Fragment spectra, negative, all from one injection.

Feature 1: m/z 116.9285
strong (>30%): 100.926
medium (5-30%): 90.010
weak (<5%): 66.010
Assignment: Reads as inorganic or metal-containing ion. This scan alone may not settle the call. Elutes at 534 s. CE 40.

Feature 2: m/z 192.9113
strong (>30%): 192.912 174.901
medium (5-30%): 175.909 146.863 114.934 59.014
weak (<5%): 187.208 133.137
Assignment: Reads as inorganic or metal-containing ion. Elutes at 531 s. CE 40.

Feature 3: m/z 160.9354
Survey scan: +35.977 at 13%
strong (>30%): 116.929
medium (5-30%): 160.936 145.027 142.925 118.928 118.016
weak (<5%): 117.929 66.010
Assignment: Reads as inorganic or metal-containing ion. Elutes at 533 s. CE 40.

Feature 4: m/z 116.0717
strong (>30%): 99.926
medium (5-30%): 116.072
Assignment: Tentative composition C5H10NO2-. This scan alone may not settle the call. Much of the strong signal is not assigned to this ion. The spectrum may be mixed. Elutes at 533 s. CE 30.

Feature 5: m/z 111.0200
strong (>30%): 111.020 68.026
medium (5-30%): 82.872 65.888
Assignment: Likely formula C4H4N2O2 ([M-H]-, ion C4H3N2O2-). Elutes at 535 s. CE 30.

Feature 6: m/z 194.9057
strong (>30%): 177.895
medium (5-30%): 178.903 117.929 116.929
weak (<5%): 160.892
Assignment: Reads as inorganic or metal-containing ion. Elutes at 531 s. CE 40.

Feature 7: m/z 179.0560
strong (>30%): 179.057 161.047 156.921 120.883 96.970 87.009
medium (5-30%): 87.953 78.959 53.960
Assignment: The ion is C6H11O6-. This scan alone may not settle the call. The spectrum may be mixed. Elutes at 528 s. CE 30.

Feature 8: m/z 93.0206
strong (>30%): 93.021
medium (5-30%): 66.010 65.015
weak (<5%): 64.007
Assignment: Likely formula C3H2N4 ([M-H]-, ion C3HN4-). The spectrum may be mixed. Elutes at 533 s. CE 40.

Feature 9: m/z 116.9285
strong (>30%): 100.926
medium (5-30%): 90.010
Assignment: Reads as inorganic or metal-containing ion. This scan alone may not settle the call. Elutes at 529 s. CE 40.

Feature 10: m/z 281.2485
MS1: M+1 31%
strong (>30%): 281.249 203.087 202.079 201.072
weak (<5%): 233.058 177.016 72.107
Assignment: The ion is C18H33O2-. Much of the strong signal is not assigned to this ion. Elutes at 534 s. CE 40.

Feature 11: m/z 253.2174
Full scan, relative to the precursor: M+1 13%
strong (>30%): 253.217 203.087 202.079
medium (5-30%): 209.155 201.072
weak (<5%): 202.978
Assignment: Likely formula C16H30O2 ([M-H]-, ion C16H29O2-). Much of the strong signal is not assigned to this ion. Elutes at 533 s. CE 40.

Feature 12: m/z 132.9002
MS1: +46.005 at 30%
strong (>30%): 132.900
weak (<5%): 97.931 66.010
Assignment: Reads as inorganic or metal-containing ion. This scan alone may not settle the call. Elutes at 533 s. CE 40.

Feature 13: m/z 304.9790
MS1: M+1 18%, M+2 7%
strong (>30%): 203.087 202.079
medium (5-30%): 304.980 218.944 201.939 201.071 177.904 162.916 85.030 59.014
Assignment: Small ions: 85.030 C4H5O2-, 59.014 C2H3O2-. Elutes at 532 s. CE 40.

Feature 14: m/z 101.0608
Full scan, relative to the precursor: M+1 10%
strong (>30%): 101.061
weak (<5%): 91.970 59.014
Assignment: Likely formula C5H10O2 ([M-H]-, ion C5H9O2-). This scan alone may not settle the call. Elutes at 534 s. CE 50.
Assigned peaks: 101.061 C5H9O2- (precursor) | 59.014 C2H3O2-

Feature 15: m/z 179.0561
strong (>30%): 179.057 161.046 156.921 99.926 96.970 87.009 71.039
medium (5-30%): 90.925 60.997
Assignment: The ion is C6H11O6-. The spectrum may be mixed. Elutes at 534 s. CE 30.

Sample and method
Mass spectrometer: Thermo Orbitrap Exploris 120
Run details: run type: pooled QC; material: Colon; chromatography: HILIC; Atlantis Premier BEH Z-HILIC Column (2.1 × 100 mm, 1.7 μm)
Data set: Metabolic Flux Analysis of Glycolysis and the Pentose Phosphate Pathway Using U-¹³C-Glucose Stable Isotope Tracing in WT type and TIGAR-knockout HIEC-6 cells
